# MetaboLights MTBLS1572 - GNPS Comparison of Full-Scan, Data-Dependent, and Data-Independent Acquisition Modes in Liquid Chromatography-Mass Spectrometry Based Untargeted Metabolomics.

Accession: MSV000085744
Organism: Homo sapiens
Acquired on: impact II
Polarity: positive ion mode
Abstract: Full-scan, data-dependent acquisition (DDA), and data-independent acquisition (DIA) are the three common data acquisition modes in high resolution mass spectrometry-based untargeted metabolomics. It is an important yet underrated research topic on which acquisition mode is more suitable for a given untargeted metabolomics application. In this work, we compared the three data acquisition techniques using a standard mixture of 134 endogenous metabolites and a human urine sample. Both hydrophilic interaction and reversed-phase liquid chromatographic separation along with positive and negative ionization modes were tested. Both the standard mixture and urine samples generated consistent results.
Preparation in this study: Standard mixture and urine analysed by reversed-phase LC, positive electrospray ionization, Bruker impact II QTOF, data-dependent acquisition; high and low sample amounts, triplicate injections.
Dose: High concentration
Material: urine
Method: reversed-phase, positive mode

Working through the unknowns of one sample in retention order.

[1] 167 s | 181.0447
[51.023, 11] = C4H3+;[56.942, 5];[78.034, 100] = C5H4N+;[79.037, 4];[96.044, 80] = C5H6NO+ (loss of C3H3NS);[97.047, 3];[97.969, 3];[106.029, 22] = C6H4NO+ (loss of C2H5NS);[113.963, 2];[123.044, 2];
[124.039, 35];[125.044, 2];[135.055, 43] = C7H7N2O+ (loss of CH2S);[136.059, 4];[137.059, 3]
Interpretation: Likely formula C8H8N2OS ([M+H]+, ion C8H9N2OS+).

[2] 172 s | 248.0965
[55.054, 9] = C4H7+;[61.011, 5] = C2H5S+;[61.040, 5];[67.054, 9] = C5H7+;[70.065, 5];[77.038, 6] = C6H5+;[79.054, 68] = C6H7+;[81.070, 5] = C6H9+;[83.049, 35] = C5H7O+;[86.097, 11];
[95.049, 10] = C6H7O+;[97.010, 5] = C5H5S+;[105.045, 9];[107.049, 100] = C7H7O+;[108.053, 5];[109.028, 6] = C6H5O2+;[111.044, 12] = C6H7O2+;[125.060, 16] = C7H9O2+;[135.044, 27] = C8H7O2+;[153.055, 24] = C8H9O3+ (loss of C2H9NOS);
[171.065, 19] = C8H11O4+ (loss of C2H7NS);[231.069, 9] = C10H15O4S+ (loss of NH3)
Interpretation: Tentative composition C10H18NO4S+.

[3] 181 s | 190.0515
[56.964, 3];[89.039, 72] = C7H5+;[90.033, 3];[90.042, 4];[91.054, 2];[116.050, 56] = C8H6N+ (loss of C2H2O3);[117.054, 7];[144.044, 45] = C9H6NO+ (loss of CH2O2);[145.047, 4];[146.059, 2];
[162.055, 100] = C9H8NO2+ (loss of CO);[163.058, 12];[190.051, 6] = precursor
Interpretation: [M+H]+ of C10H7NO3, probably Kynurenic acid, O=C(O)c1cc(=O)c2ccccc2[nH]1. Class: Quinolines and derivatives.
Candidates for C10H7NO3 [M+H]+, with the chance of each: Kynurenic acid, O=C(O)c1cc(=O)c2ccccc2[nH]1: 76%; 8-hydroxy-2-quinolinecarboxylic acid, O=C(O)c1ccc2cccc(O)c2n1: 5%; not listed: 19%

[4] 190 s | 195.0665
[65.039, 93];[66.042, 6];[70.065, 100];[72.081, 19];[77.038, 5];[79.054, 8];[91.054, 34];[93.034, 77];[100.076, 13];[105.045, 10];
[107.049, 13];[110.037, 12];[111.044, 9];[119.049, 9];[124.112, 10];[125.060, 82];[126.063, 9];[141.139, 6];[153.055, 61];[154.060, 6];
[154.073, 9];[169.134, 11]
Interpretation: Precursor loses C2H2O to 153.055. By mass alone: 91.054 C7H7+, 79.054 C6H7+, 65.039 C5H5+.

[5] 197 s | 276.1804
[55.054, 10] = C4H7+;[60.081, 12] = C3H10N+;[69.070, 7] = C5H9+;[84.081, 4] = C5H10N+;[85.028, 100] = C4H5O2+;[97.065, 4];[103.039, 6] = C4H7O3+;[115.076, 8] = C6H11O2+;[128.070, 6] = C6H10NO2+;[144.103, 5];
[145.050, 9] = C6H9O4+;[276.181, 26] = precursor
Interpretation: Likely the lipid CAR 6:0;O (C13H25NO5, [M+H]+).

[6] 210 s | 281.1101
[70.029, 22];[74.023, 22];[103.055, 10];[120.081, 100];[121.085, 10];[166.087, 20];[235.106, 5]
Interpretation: By mass alone: 120.081 C8H10N+, 103.055 C8H7+, 74.023 C2H4NO2+, 70.029 C3H4NO+.

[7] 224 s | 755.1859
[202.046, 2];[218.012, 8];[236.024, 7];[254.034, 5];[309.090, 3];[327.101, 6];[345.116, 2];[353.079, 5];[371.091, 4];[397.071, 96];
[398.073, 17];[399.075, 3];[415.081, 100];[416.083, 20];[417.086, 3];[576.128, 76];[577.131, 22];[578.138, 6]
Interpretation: Ranked ion formulas (unconfirmed): C36H35O18+ (score 0.38, explains 96%).

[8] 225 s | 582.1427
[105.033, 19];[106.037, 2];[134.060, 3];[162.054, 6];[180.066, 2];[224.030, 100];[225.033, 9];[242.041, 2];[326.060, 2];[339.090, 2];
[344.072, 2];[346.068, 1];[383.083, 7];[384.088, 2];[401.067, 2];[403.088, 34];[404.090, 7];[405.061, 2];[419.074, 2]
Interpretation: Ranked ion formulas (unconfirmed): C32H24NO10+ (score 0.16, explains 97%).
